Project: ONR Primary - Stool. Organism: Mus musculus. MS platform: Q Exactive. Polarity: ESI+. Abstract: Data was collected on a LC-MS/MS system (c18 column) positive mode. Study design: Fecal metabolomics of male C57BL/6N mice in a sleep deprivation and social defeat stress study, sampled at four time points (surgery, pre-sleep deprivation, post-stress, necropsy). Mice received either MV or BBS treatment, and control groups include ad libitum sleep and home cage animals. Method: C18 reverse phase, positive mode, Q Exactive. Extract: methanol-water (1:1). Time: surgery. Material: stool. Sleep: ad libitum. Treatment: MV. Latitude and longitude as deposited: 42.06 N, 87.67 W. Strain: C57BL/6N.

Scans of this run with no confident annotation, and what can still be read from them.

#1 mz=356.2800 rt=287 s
major [15-100%]	74.0239 [C2H4NO2+],81.0700 [C6H9+],95.0855 [C7H11+],292.2620,310.2735 [C19H36NO2+ loss of CH2O2],356.2770 [C20H38NO4+ (precursor)]
minor [0-15%]	83.0857 [C6H11+],93.0698 [C7H9+],107.0855 [C8H11+],109.1012 [C8H13+],119.0855 [C9H11+],121.1010 [C9H13+],133.1010 [C10H13+],135.1165 [C10H15+],145.1013 [C11H13+],147.1167 [C11H15+],149.1328 [C11H17+],159.1171 [C12H15+],179.0334,213.1635,293.2454,311.2769
Call: C20H38NO4+; most likely C20H37NO4 as [M+H]+. No structure assigned. A better scan would help confirm this. Confidence 0.83.
Chance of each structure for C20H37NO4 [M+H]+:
- 0.06 18-(carboxymethylamino)octadec-9-enoic acid, O=C(O)CCCCCCCC=CCCCCCCCCNCC(=O)O
- 0.05 NC(CCCCCCCCC=CCCCCCCCC(=O)O)C(=O)O (in silico)
- 0.89 something else

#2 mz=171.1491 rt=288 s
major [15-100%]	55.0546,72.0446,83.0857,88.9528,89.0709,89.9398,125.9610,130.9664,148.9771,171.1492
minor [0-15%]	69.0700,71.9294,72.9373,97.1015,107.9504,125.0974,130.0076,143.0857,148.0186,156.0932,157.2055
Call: Tentatively 3-Cyclohexyl-1,1-dimethylurea, CN(C)C(=O)NC1CCCCC1 (C9H18N2O, [M+H]+).

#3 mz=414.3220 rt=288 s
major [15-100%]	118.0861 [C5H12NO2+],272.1849 [C14H26NO4+]
minor [0-15%]	95.0856,101.0596,107.0854,121.1007,145.1011,159.1162,242.2120 [C14H28NO2+],373.4258,396.3030,414.3243 [C23H44NO5+ (precursor)]
Call: C23H44NO5+; most likely C23H43NO5 as [M+H]+. No structure assigned. A better scan would help confirm this. Confidence 0.72.

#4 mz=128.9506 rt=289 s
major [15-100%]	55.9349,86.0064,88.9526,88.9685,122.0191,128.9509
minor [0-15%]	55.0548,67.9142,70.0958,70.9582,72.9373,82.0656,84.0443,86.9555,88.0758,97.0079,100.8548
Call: Reads as inorganic or metal-containing ion. Confidence 0.80.

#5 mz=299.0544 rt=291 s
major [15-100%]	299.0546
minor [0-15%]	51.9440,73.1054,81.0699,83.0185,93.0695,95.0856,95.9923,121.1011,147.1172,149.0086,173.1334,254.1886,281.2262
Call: Composition C16H11O6+; not identified further. A better scan would help confirm this.

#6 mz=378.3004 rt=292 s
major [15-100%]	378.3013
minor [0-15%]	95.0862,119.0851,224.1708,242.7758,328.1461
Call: Tentative composition C23H40NO3+.

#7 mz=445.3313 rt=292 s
major [15-100%]	81.0700 [C6H9+],93.0698 [C7H9+],95.0855 [C7H11+],97.0649 [C6H9O+],107.0854 [C8H11+],119.0855 [C9H11+],133.1008 [C10H13+],145.1009 [C11H13+],147.1174 [C11H15+],157.1015 [C12H13+],159.1171 [C12H15+],161.1328 [C12H17+],173.1323 [C13H17+],199.1482 [C15H19+],269.1903 [C19H25O+],369.2783 [C25H37O2+ loss of C3H8O2],427.3226
minor [0-15%]	105.0700 [C8H9+],149.0957 [C10H13O+],163.1479 [C12H19+],175.1479 [C13H19+],203.1428 [C14H19O+]
Call: C28H45O4+; most likely C28H44O4 as [M+H]+. No structure assigned. Confidence 0.72.

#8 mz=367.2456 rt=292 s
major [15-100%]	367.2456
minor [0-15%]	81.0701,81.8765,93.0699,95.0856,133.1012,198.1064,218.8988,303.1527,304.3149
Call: Tentative composition C19H36NaO5+. A better scan would help confirm this.

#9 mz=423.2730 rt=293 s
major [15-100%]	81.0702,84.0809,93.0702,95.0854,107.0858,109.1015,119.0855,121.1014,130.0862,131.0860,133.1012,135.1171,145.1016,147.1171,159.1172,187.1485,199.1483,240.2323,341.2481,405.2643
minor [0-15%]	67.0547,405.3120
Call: Low-mass fragments fit 159.1172 C12H15+, 147.1171 C11H15+, 145.1016 C11H13+, 135.1171 C10H15+, 133.1012 C10H13+, 131.0860 C10H11+, 130.0862 C6H12NO2+, 121.1014 C9H13+, 119.0855 C9H11+, 109.1015 C8H13+, 107.0858 C8H11+, 95.0854 C7H11+, 93.0702 C7H9+, 84.0809 C5H10N+, 81.0702 C6H9+, 67.0547 C5H7+.

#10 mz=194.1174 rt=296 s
major [15-100%]	58.0656 [C3H8N+],135.0439 [C8H7O2+ loss of C3H9N],194.1174 [C11H16NO2+ (precursor)]
minor [0-15%]	71.9521,81.0700 [C6H9+],95.0850,107.0490 [C7H7O+ loss of C4H9NO],111.9682,112.9664,112.9783,130.9889,133.1009 [C10H13+ loss of CH3NO2],135.1167,136.0476,148.9767
Call: C11H16NO2+; most likely C11H16NO2 as [M]+. No structure assigned. Confidence 0.79.
Chance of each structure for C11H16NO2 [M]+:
- 0.48 (4-carboxyphenyl)methyl-trimethylazanium, C[N+](C)(C)Cc1ccc(C(=O)O)cc1
- 0.03 (3-carboxyphenyl)methyl-trimethylazanium, C[N+](C)(C)Cc1cccc(C(=O)O)c1
- 0.49 something else

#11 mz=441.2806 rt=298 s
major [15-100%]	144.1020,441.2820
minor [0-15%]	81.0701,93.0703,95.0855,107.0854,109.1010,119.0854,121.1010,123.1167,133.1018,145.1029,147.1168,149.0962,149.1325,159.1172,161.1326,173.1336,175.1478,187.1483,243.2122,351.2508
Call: A weak lead: LPC 12:0, C20H42NO7P, [M+H]+. The selected precursor is its M+1 isotope peak. Confidence 0.60.

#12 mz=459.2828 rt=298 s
major [15-100%]	95.0855 [C7H11+],162.1124 [C7H16NO3+],187.1481 [C14H19+],414.2607 [C23H37NNaO4+ loss of CH3NO],459.2796 [C24H40N2NaO5+ (precursor)]
minor [0-15%]	81.0699 [C6H9+],105.0699 [C8H9+],107.0851 [C8H11+],121.1008 [C9H13+],133.1008 [C10H13+],135.1168 [C10H15+],145.1013 [C11H13+],147.1172 [C11H15+],161.1326 [C12H17+],162.1351,163.1481 [C12H19+],175.1480 [C13H19+],176.1522,188.1513,213.1646 [C16H21+],233.1538 [C15H21O2+],400.1802
Call: C24H40N2NaO5+; most likely C24H40N2O5 as [M+Na]+. No structure assigned. A better scan would help confirm this. Confidence 0.72.

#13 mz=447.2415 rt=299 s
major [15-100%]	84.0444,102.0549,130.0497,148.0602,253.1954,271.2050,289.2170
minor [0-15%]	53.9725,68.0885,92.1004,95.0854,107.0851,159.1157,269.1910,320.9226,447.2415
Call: Low-mass fragments fit 130.0497 C5H8NO3+, 107.0851 C8H11+, 102.0549 C4H8NO2+, 95.0854 C7H11+, 84.0444 C4H6NO+.

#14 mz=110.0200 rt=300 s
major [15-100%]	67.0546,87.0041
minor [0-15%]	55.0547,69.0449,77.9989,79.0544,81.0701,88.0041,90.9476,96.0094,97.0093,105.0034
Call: No annotation.

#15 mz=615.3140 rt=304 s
major [15-100%]	202.0837 [C10H13NNaO2+],313.1516,325.1517
minor [0-15%]	146.0573 [C7H9NNaO+],188.0685,190.0841,281.1623,314.1555,615.3180 [C33H44N4NaO6+ (precursor)]
Call: [M+Na]+ of C33H44N4O6, probably Urobilinogen, CCC1=C(C)C(Cc2[nH]c(Cc3[nH]c(CC4NC(=O)C(C)=C4CC)c(C)c3CCC(=O)O)c(CCC(=O)O)c2C)NC1=O. Likely class: Tetrapyrroles and derivatives. Confidence 0.74.
Chance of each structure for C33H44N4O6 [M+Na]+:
- 0.74 Urobilinogen, CCC1=C(C)C(Cc2[nH]c(Cc3[nH]c(CC4NC(=O)C(C)=C4CC)c(C)c3CCC(=O)O)c(CCC(=O)O)c2C)NC1=O
- 0.08 CCC1=C(C)C(Cc2[nH]c(Cc3[nH]c(CC4NC(=O)C(CC)=C4C)c(C)c3CCC(=O)O)c(CCC(=O)O)c2C)NC1=O
- 0.18 something else

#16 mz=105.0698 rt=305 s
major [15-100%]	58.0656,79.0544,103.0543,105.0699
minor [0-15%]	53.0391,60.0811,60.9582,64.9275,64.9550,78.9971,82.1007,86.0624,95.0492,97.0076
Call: Composition C8H9+; not identified further. A better scan would help confirm this.

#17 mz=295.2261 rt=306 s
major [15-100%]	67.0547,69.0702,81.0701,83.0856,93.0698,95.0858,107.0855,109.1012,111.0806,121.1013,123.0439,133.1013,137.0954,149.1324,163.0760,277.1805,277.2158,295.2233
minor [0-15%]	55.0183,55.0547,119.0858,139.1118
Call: Mass differences fit H2O to 277.2158. Low-mass fragments fit 149.1324 C11H17+, 139.1118 C9H15O+, 133.1013 C10H13+, 123.0439 C7H7O2+, 121.1013 C9H13+, 119.0858 C9H11+, 111.0806 C7H11O+, 109.1012 C8H13+, 107.0855 C8H11+, 95.0858 C7H11+, 93.0698 C7H9+, 83.0856 C6H11+, 81.0701 C6H9+, 69.0702 C5H9+, 67.0547 C5H7+, 55.0547 C4H7+, 55.0183 C3H3O+.

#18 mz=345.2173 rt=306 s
major [15-100%]	146.0598 [C9H8NO+],147.0553 [C8H7N2O+],284.2002 [C19H26NO+ loss of CH3NO2],285.1956 [C18H25N2O+ loss of C2H4O2],345.2171 [C20H29N2O3+ (precursor)]
minor [0-15%]	83.0858,93.0699,98.0102,116.1399,135.1161,139.0495,161.0707 [C9H9N2O+],162.0547,172.0397,180.1026,205.0608 [C10H9N2O3+],206.0683 [C10H10N2O3+•],207.0769 [C10H11N2O3+],216.0662,219.0766 [C11H11N2O3+],255.2108 [C19H27+ loss of CH2N2O3],286.1987
Call: C20H29N2O3+; most likely C20H28N2O3 as [M+H]+. No structure assigned. Confidence 0.85.

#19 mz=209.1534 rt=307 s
major [15-100%]	84.9598,209.1534 [C13H21O2+ (precursor)]
minor [0-15%]	69.0700 [C5H9+],81.0698 [C6H9+],93.0698 [C7H9+],95.0854 [C7H11+],97.0646 [C6H9O+],105.0699 [C8H9+],107.0854 [C8H11+],109.1005 [C8H13+],121.0645 [C8H9O+ loss of C5H12O],121.1011 [C9H13+ loss of C4H8O2],131.0854 [C10H11+ loss of C3H10O2],135.1167 [C10H15+ loss of C3H6O2],143.9964,148.1203,149.0594,149.1322 [C11H17+ loss of C2H4O2],153.0911 [C9H13O2+ loss of C4H8],173.1326 [C13H17+ loss of 2 H2O],191.1427 [C13H19O+ loss of H2O],193.1213 [C12H17O2+ loss of CH4]
Call: Composition C13H21O2+; not identified further. Confidence 0.99.

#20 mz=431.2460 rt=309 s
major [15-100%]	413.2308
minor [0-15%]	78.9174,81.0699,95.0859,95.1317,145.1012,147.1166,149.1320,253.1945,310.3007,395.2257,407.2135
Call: Low-mass fragments fit 149.1320 C11H17+, 147.1166 C11H15+, 145.1012 C11H13+, 95.0859 C7H11+, 81.0699 C6H9+.

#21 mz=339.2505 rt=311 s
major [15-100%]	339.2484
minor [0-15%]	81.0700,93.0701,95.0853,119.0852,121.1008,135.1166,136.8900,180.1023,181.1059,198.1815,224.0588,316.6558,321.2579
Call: Low-mass fragments fit 135.1166 C10H15+, 121.1008 C9H13+, 119.0852 C9H11+, 95.0853 C7H11+, 93.0701 C7H9+, 81.0700 C6H9+.

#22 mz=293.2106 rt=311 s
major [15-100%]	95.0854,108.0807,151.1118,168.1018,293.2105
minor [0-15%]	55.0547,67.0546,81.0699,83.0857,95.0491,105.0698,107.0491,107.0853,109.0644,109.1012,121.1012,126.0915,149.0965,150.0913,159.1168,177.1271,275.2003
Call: Composition C18H29O3+; not identified further. Much of the strong signal is not assigned to this ion.
